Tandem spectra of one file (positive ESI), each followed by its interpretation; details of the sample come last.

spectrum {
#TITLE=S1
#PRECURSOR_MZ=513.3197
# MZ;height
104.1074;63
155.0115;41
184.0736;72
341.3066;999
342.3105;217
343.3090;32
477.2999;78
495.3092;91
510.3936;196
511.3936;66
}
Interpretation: Likely the lipid LPG 18:0 (C24H49O9P, [M+H]+). Retention 541 s.
Annotated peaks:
  495.3092 C24H48O8P+ (H2O lost)
  477.2999 C24H46O7P+ (2 H2O lost)
  341.3066 C21H41O3+
  155.0115 C3H8O5P+

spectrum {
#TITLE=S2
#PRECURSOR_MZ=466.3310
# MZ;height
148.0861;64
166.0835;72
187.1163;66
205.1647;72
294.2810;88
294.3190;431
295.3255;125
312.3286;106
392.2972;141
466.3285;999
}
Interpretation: Tentative composition C23H49NO6P+. Retention 538 s.
Annotated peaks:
  466.3285 C23H49NO6P+ precursor
  392.2972 C20H43NO4P+ (C3H6O2 lost)
  312.3286 C20H42NO+
  294.3190 C20H40N+
  294.2810 C19H36NO+

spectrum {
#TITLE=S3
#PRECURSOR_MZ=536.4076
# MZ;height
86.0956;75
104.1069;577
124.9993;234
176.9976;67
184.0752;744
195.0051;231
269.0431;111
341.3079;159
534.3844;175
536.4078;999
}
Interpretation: Tentative composition C28H59NO6P+. Retention 542 s.
Annotated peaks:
  536.4078 C28H59NO6P+ precursor
  341.3079 C21H41O3+
  195.0051 C5H8O6P+
  124.9993 C2H6O4P+
  104.1069 C5H14NO+
  86.0956 C5H12N+

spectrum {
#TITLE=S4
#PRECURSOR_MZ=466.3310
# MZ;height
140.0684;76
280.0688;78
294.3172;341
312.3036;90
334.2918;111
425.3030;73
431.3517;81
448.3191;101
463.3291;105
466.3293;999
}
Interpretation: Ion formula C23H49NO6P+; adduct and structure open. This scan alone may not settle the call. Retention 540 s.

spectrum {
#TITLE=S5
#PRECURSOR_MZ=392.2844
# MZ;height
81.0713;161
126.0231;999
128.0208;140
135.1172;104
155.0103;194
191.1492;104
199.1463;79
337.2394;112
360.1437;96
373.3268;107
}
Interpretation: Tentatively Tau-C18:0, CCCCCCCCCCCCCCCCCC(=O)NCCS(=O)(=O)O or a related isomer (C20H41NO4S, [M+H]+). Retention 544 s.
Candidates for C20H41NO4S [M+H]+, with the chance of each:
  Tau-C18:0, CCCCCCCCCCCCCCCCCC(=O)NCCS(=O)(=O)O (0.63)
  1-(octadecanoylamino)ethanesulfonic acid, CCCCCCCCCCCCCCCCCC(=O)NC(C)S(=O)(=O)O (0.03)
  something else (0.34)
Annotated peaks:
  337.2394 C17H37O4S+ (C3H5N lost)
  191.1492 C10H23OS+
  135.1172 C10H15+
  126.0231 C2H8NO3S+
  81.0713 C6H9+

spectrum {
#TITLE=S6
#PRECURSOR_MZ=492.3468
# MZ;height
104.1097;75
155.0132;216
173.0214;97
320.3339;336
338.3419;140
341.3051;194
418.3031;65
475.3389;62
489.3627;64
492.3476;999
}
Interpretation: Tentative composition C25H51NO6P+. This scan alone may not settle the call. Retention 540 s.

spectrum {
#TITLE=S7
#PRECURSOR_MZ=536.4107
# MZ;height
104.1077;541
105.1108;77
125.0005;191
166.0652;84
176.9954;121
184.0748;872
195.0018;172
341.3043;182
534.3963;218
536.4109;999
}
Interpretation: Tentatively the lipid LPC O-20:1 (C28H58NO6P, [M+H]+). Retention 544 s.
Annotated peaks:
  536.4109 C28H59NO6P+ precursor
  341.3043 C21H41O3+
  176.9954 C5H6O5P+
  125.0005 C2H6O4P+
  104.1077 C5H14NO+

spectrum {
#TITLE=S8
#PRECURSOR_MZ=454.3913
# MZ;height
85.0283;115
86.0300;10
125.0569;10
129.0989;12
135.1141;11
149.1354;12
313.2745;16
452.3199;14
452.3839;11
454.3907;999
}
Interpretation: Tentative composition C27H52NO4+. Retention 543 s.
Annotated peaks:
  454.3907 C27H52NO4+ precursor
  313.2745 C19H37O3+
  85.0283 C4H5O2+

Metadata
Sample origin: Mus musculus
MS platform: maXis
Preparation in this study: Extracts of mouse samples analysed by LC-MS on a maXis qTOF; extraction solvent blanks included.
Genotype: Rag1 knockout
Model: MUP-uPA
Dataset: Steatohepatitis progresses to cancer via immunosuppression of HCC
